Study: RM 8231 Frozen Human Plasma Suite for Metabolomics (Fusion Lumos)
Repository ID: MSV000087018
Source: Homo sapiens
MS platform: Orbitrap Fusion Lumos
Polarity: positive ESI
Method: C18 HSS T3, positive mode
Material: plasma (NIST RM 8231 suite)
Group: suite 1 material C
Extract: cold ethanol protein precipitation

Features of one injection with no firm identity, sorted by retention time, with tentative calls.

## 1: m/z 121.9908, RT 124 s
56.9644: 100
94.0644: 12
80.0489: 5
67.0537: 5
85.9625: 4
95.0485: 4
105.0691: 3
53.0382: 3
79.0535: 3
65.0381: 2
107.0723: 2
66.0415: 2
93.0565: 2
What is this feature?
Not annotated.

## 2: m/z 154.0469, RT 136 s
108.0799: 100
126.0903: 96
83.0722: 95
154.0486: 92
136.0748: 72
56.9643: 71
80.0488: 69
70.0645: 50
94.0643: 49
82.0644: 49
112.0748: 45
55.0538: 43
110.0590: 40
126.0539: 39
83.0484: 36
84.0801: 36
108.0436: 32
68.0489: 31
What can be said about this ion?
C7H8NO3+; most likely C7H7NO3 as [M+H]+. No structure assigned. (p = 0.81).
Peaks: 55.0538 = C4H7+ (C3HNO3 lost); 68.0489 = C4H6N+ (C3H2O3 lost); 70.0645 = C4H8N+ (C3O3 lost); 80.0488 = C5H6N+ (C2H2O3 lost); 82.0644 = C5H8N+ (C2O3 lost); 83.0484 = C5H7O+ (C2HNO2 lost); 108.0436 = C6H6NO+ (CH2O2 lost); 110.0590 = C6H8NO+ (CO2 lost); 126.0539 = C6H8NO2+ (CO lost); 154.0486 = C7H8NO3+ (precursor)

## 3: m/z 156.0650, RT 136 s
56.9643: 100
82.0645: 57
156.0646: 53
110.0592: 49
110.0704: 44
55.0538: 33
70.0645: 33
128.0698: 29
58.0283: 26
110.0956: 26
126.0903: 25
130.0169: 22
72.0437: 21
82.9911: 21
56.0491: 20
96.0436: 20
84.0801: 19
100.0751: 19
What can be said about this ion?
Composition C7H10NO3+; not identified further. (p = 0.99).
Possible structures for C7H9NO3 [M+H]+ (probability): allomethadione, C=CCN1C(=O)OC(C)C1=O: 34%; 3-amino-5-propan-2-ylideneoxolane-2,4-dione, CC(C)=C1OC(=O)C(N)C1=O: 6%; none of these: 60%
Peaks: 55.0538 = C4H7+; 56.0491 = C3H6N+; 58.0283 = C2H4NO+ (C5H6O2 lost); 70.0645 = C4H8N+ (C3H2O3 lost); 72.0437 = C3H6NO+ (C4H4O2 lost); 82.0645 = C5H8N+ (C2H2O3 lost); 84.0801 = C5H10N+ (C2O3 lost); 96.0436 = C5H6NO+ (C2H4O2 lost); 100.0751 = C5H10NO+ (C2O2 lost); 110.0592 = C6H8NO+ (CH2O2 lost); 128.0698 = C6H10NO2+ (CO lost); 156.0646 = C7H10NO3+ (precursor)

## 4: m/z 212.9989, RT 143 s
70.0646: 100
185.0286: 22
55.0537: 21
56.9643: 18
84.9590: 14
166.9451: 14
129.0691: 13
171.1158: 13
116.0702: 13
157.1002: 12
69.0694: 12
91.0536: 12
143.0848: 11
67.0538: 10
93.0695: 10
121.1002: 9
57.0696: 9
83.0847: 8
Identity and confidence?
Unassigned.

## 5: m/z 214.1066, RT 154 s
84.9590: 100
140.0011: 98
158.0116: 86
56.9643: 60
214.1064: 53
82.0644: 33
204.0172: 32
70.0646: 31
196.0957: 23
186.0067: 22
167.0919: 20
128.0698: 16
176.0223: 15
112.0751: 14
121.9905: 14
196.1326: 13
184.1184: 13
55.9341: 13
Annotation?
Tentative composition C10H16NO4+. Much of the strong signal is not assigned to this ion.

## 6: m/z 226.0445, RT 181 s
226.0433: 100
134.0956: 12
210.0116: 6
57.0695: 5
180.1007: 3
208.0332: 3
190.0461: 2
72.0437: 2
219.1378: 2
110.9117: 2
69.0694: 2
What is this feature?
Neutral losses: H2O to 208.0332. By mass alone: 72.0437 C3H6NO+.

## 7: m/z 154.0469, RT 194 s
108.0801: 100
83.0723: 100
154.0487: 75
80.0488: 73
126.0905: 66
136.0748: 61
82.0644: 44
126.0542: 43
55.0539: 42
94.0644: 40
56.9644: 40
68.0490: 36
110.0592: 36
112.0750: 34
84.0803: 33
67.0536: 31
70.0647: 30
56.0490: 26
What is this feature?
C7H8NO3+; most likely C7H7NO3 as [M+H]+. No structure assigned. (p = 0.82).
Peaks: 55.0539 = C4H7+ (C3HNO3 lost); 56.0490 = C3H6N+ (C4H2O3 lost); 67.0536 = C5H7+ (C2HNO3 lost); 68.0490 = C4H6N+ (C3H2O3 lost); 70.0647 = C4H8N+ (C3O3 lost); 80.0488 = C5H6N+ (C2H2O3 lost); 82.0644 = C5H8N+ (C2O3 lost); 110.0592 = C6H8NO+ (CO2 lost); 126.0542 = C6H8NO2+ (CO lost); 154.0487 = C7H8NO3+ (precursor)

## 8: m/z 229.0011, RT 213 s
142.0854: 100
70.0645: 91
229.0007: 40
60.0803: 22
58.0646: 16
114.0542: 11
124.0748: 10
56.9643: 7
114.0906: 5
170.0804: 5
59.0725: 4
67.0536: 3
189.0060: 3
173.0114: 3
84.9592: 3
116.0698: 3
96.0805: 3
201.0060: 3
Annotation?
Unassigned.

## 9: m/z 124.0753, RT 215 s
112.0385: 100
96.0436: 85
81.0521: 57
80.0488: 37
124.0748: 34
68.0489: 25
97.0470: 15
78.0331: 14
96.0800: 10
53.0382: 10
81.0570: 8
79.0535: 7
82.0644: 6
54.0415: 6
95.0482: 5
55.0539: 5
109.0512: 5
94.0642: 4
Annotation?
C7H10NO+; most likely C7H9NO as [M+H]+. No structure assigned.

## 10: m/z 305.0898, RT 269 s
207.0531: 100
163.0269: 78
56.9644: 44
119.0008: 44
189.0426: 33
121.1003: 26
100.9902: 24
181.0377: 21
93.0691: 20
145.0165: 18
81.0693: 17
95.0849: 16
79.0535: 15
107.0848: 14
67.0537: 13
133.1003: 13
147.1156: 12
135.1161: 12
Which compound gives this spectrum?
By mass alone: 121.1003 C9H13+, 107.0848 C8H11+, 95.0849 C7H11+, 93.0691 C7H9+, 81.0693 C6H9+, 79.0535 C6H7+, 67.0537 C5H7+.

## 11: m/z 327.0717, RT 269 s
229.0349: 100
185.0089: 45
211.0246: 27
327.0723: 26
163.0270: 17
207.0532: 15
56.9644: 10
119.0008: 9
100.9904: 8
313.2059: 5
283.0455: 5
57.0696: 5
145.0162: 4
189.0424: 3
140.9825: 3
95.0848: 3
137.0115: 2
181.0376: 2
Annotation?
Tentative formulas, best first: C9H22NaO7P2+ (score 0.44, explains 80%).

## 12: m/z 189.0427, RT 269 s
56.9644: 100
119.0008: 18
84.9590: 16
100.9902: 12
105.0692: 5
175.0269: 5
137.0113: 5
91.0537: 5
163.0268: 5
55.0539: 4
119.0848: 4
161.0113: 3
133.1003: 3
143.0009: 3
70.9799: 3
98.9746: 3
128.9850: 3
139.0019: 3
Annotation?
Likely calcium adduct ion: CaC6H13O4+. (p = 0.64)

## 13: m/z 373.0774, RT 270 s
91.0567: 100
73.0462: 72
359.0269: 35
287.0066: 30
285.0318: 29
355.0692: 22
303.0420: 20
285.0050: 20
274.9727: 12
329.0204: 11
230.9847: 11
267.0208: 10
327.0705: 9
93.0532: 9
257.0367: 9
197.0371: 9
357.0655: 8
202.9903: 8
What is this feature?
Reads as siloxane background ion. (p = 0.95)

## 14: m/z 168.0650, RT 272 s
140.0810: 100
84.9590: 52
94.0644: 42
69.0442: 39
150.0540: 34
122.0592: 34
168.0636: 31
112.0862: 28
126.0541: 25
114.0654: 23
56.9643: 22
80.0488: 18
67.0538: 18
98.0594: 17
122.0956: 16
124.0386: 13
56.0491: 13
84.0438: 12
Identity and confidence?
Tentative composition C8H10NO3+.

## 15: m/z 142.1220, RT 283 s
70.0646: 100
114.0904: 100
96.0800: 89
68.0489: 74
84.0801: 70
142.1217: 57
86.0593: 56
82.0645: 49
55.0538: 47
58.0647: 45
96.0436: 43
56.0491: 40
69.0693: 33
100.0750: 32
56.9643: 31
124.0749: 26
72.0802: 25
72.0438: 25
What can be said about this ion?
C8H16NO+; most likely C8H15NO as [M+H]+. No structure assigned. (p = 0.79).
Peaks: 55.0538 = C4H7+ (C4H9NO lost); 56.0491 = C3H6N+ (C5H10O lost); 58.0647 = C3H8N+ (C5H8O lost); 68.0489 = C4H6N+ (C4H10O lost); 69.0693 = C5H9+ (C3H7NO lost); 70.0646 = C4H8N+ (C4H8O lost); 72.0438 = C3H6NO+ (C5H10 lost); 72.0802 = C4H10N+ (C4H6O lost); 82.0645 = C5H8N+ (C3H8O lost); 84.0801 = C5H10N+ (C3H6O lost); 86.0593 = C4H8NO+ (C4H8 lost); 96.0800 = C6H10N+ (C2H6O lost); 100.0750 = C5H10NO+ (C3H6 lost); 114.0904 = C6H12NO+ (C2H4 lost); 142.1217 = C8H16NO+ (precursor)
